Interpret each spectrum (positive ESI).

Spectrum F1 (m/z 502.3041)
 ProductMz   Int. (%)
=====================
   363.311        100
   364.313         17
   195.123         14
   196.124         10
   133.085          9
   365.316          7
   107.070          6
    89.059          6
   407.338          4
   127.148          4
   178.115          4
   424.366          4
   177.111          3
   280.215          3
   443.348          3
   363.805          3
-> Low-mass fragments fit 107.070 C4H11O3+, 89.059 C4H9O2+. Observed at 358 s.

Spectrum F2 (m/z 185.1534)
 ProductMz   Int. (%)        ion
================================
   167.142        100 C11H19O+ loss of H2O
   149.132         85 C11H17+ loss of 2 H2O
   185.152         61 C11H21O2+ (precursor)
    83.085         49   C6H11+
   107.086         33 C8H11+ loss of C3H10O2
   115.076         30 C6H11O2+ loss of C5H10
    97.068         28
    95.082         22
   146.816         20
   168.146         20
   109.101         18 C8H13+ loss of C3H8O2
   125.117         18
   157.142         17
   167.179         17
   125.136         16
   111.082         16
   125.092         15
   110.106         15
    98.102         14
   101.096         14 C6H13O+ loss of C5H8O
   121.102         14 C9H13+ loss of C2H8O2
   168.103         14
   143.999         14
    97.101         13 C7H13+ loss of C4H8O2
   147.115          8
   109.144          6
   101.056          5
-> Tentatively gamma-Undecalactone, CCCCCCCC1CCC(=O)O1 or a related isomer (C11H20O2, [M+H]+). Class: Lactones. (p = 0.52). Observed at 341 s.
Candidates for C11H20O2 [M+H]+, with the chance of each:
delta-Undecalactone, CCCCCCC1CCCC(=O)O1, p=0.12
gamma-Undecalactone, CCCCCCCC1CCC(=O)O1, p=0.12
CCCCCCC1(C)CCC(=O)O1, p=0.09
9-Methyldecano-4-lactone, CC(C)CCCCC1CCC(=O)O1, p=0.04
7-pentyloxepan-2-one, CCCCCC1CCCCC(=O)O1, p=0.04
other, p=0.59

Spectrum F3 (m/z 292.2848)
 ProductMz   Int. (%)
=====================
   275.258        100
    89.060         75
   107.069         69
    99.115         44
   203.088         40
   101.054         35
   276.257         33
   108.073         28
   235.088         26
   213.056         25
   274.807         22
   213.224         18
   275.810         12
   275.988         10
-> Ion formula probably C16H38NO3+. Some main peaks are unassigned, so the spectrum may be mixed. Observed at 348 s.

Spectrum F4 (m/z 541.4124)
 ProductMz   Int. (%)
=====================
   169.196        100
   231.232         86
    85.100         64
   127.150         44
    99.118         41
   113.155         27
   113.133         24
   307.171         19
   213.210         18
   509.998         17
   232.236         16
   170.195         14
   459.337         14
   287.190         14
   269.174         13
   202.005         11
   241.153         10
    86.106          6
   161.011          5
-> Low-mass fragments fit 169.196 C12H25+, 113.133 C8H17+, 85.100 C6H13+. Observed at 340 s.

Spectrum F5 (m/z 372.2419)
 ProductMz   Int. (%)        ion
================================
   107.070        100 C4H11O3+
   275.259         58 C16H35O3+ loss of H3NO3S
   187.028         22 C4H11O6S+
   355.211         14
   276.260         13
    89.059          8  C4H9O2+
   109.073          7
   108.071          6
   356.217          6
   292.285          5
   124.989          5 C2H5O4S+
    99.119          4
    85.101          4   C6H13+
   111.124          3
   169.198          3
-> [M+NH4]+ of C16H34O6S; probably 2-(2-dodecoxyethoxy)ethyl hydrogen sulfate, CCCCCCCCCCCCOCCOCCOS(=O)(=O)O or a near isomer. Class: Organic sulfuric acids and derivatives. (p = 0.71). Observed at 347 s.
Candidates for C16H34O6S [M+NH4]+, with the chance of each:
2-(2-dodecoxyethoxy)ethyl hydrogen sulfate, CCCCCCCCCCCCOCCOCCOS(=O)(=O)O, p=0.71
other, p=0.29

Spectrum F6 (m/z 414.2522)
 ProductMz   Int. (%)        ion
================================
   107.070        100 C4H11O3+
   355.216         39 C16H35O6S+ loss of C2H5NO
   187.028         36 C4H11O6S+
   275.258         35 C16H35O3+
   356.218         10
   276.263          9
   357.210          3
   108.075          3
-> Likely formula C18H36O7S ([M+NH4]+, ion C18H40NO7S+). (p = 0.88). Observed at 346 s.
Candidates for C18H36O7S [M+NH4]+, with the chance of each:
CCCCCCCCCCCCOCCOCCOS(=O)(=O)OC(C)=O (in silico), p=0.16
other, p=0.84

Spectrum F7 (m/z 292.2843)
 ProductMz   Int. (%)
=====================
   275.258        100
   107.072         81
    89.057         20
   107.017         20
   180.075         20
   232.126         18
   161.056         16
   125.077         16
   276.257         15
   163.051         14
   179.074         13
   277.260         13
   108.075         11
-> Ion formula C16H38NO3+; adduct and structure open. This scan alone may not settle the call. Observed at 344 s.

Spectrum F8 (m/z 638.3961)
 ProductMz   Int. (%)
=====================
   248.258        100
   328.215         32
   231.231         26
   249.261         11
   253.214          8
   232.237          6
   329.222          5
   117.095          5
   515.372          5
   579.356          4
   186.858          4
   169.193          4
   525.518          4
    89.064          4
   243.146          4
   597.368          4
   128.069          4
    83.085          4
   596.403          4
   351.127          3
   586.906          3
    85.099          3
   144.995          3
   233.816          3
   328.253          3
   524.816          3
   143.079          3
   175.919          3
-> Ion formula probably C28H64NO10S2+. This ion alone may not settle the call. Some main peaks are unassigned, so the spectrum may be mixed. Observed at 339 s.

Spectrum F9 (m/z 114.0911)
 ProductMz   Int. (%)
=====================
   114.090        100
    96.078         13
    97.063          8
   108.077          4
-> Ion formula C6H12NO+; adduct and structure open. Observed at 342 s.

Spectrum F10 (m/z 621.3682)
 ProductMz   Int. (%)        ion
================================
   169.195        100  C12H25+
   113.133         45   C8H17+
   311.190         35 C14H31O5S+
    85.101         29   C6H13+
   143.002         21 C2H7O5S+
    99.117         21   C7H15+
   231.233         17 C14H31O2+
   170.200         16
   127.147         13   C9H19+
    97.104          9
    86.104          7
   593.000          7
   331.958          7
   312.189          6
   542.423          6
   385.151          6
   367.165          5
   171.205          5
   231.270          5
   311.244          5
   115.141          5
   581.577          5
   329.193          5
   161.010          5 C6H9OS2+
   477.972          5
   163.005          5 C5H7O4S+
   290.003          5
   355.162          5
-> Ion formula probably C28H61O10S2+. Class: Organic sulfuric acids and derivatives. (p = 0.77). Observed at 340 s.
Candidates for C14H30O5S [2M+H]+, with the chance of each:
C12-ae1s (tentative), CCCCCCCCCCCCOCCOS(=O)(=O)O, p=0.11
other, p=0.89

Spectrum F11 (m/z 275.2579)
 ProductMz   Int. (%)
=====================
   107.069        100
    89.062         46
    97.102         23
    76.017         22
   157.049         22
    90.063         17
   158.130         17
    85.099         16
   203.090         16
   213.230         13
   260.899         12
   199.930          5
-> Ion formula probably C16H35O3+. This scan alone may not settle the call. Observed at 347 s.

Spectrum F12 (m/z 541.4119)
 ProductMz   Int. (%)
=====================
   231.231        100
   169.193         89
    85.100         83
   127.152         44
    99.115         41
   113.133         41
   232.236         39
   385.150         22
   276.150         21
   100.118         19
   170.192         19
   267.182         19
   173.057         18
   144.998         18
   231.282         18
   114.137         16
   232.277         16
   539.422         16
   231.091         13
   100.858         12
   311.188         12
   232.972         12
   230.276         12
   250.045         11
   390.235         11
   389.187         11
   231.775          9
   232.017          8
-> Low-mass fragments fit 113.133 C8H17+, 99.115 C7H15+, 85.100 C6H13+. Observed at 339 s.

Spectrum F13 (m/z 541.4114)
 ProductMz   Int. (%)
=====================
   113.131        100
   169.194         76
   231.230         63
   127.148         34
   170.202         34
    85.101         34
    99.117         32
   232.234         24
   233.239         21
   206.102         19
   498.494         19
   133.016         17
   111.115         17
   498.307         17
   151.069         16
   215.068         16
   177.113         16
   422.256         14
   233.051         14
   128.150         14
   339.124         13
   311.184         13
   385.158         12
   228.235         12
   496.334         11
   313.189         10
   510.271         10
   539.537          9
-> Low-mass fragments fit 169.194 C12H25+, 127.148 C9H19+, 113.131 C8H17+, 111.115 C8H15+, 99.117 C7H15+, 85.101 C6H13+. Observed at 338 s.

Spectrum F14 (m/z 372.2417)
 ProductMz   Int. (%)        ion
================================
   275.258        100 C16H35O3+ loss of H3NO3S
   107.070         88 C4H11O3+
   187.027         23 C4H11O6S+
   292.285         17
   276.262         16
   355.216         15 C16H35O6S+ loss of NH3
   108.076          7
   107.090          6
    89.059          5  C4H9O2+
   169.195          5  C12H25+
   189.031          5
   124.990          4 C2H5O4S+
   277.263          4
   127.151          4
   188.030          3
   205.037          3
    99.116          3
-> Tentatively 2-(2-dodecoxyethoxy)ethyl hydrogen sulfate, CCCCCCCCCCCCOCCOCCOS(=O)(=O)O or a related isomer (C16H34O6S, [M+NH4]+). Class: Organic sulfuric acids and derivatives. (p = 0.61). Observed at 346 s.
Candidates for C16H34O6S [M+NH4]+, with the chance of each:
2-(2-dodecoxyethoxy)ethyl hydrogen sulfate, CCCCCCCCCCCCOCCOCCOS(=O)(=O)O, p=0.61
other, p=0.39

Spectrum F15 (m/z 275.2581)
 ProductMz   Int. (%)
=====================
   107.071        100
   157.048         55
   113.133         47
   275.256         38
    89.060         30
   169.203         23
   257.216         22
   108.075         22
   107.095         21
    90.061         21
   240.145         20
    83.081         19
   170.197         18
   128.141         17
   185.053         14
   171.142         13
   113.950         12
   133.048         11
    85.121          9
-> Ion formula probably C16H35O3+. This scan alone may not settle the call. Some main peaks are unassigned, so the spectrum may be mixed. Observed at 346 s.

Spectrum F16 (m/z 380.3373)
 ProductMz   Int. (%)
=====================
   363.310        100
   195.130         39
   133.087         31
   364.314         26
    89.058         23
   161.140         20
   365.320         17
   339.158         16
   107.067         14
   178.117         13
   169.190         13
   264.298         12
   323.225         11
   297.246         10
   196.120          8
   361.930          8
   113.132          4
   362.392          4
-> Ion formula probably C20H46NO5+. This scan alone may not settle the call. Some main peaks are unassigned, so the spectrum may be mixed. Observed at 357 s.

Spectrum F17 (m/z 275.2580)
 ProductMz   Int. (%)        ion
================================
   107.071        100 C4H11O3+
    89.059         88
   275.259         41 C16H35O3+ (precursor)
   127.146         17
   108.074         16
   115.042         15
   113.131         14   C8H17+
    85.102         14   C6H13+
   169.192         13
   211.885         13
   125.079         13
   157.047         10
   213.230          8
   257.241          7
   258.039          4
-> Tentatively 2-(2-dodecoxyethoxy)ethanol, CCCCCCCCCCCCOCCOCCO or a related isomer (C16H34O3, [M+H]+). This scan alone may not settle the call. (p = 0.52). Observed at 345 s.
Candidates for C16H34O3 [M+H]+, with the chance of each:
2-(2-dodecoxyethoxy)ethanol, CCCCCCCCCCCCOCCOCCO, p=0.52
other, p=0.48

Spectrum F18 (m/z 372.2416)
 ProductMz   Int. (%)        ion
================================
   107.071        100 C4H11O3+
   275.258         95 C16H35O3+ loss of H3NO3S
   187.028         32 C4H11O6S+
   276.261         21
   355.214         17 C16H35O6S+ loss of NH3
   292.284         15
    89.060         13  C4H9O2+
   277.261          9
   356.218          6
   108.073          5
   213.221          4
   124.993          4
   169.016          3
   129.052          3
   214.227          3
   275.328          3
   277.289          3
    85.101          3
    85.063          3
   169.195          3
    91.081          3
-> Tentatively 2-(2-dodecoxyethoxy)ethyl hydrogen sulfate, CCCCCCCCCCCCOCCOCCOS(=O)(=O)O or a related isomer (C16H34O6S, [M+NH4]+). Class: Organic sulfuric acids and derivatives. (p = 0.61). Observed at 344 s.
Candidates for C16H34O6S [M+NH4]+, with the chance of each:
2-(2-dodecoxyethoxy)ethyl hydrogen sulfate, CCCCCCCCCCCCOCCOCCOS(=O)(=O)O, p=0.61
other, p=0.39

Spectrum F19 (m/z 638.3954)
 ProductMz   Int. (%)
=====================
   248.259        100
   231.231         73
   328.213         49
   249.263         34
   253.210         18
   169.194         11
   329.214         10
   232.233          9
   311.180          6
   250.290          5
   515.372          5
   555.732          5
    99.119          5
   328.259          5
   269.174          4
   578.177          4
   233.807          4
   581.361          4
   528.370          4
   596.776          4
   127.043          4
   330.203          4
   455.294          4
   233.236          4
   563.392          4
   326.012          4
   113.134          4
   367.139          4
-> Ion formula probably C28H64NO10S2+. This ion alone may not settle the call. Some main peaks are unassigned, so the spectrum may be mixed. Observed at 338 s.

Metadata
Organism listed for the study: Homo sapiens
Mass spectrometer: maXis
Sample: method: UPLC-Q-TOF maXis positive mode; material: personal beauty product
Project: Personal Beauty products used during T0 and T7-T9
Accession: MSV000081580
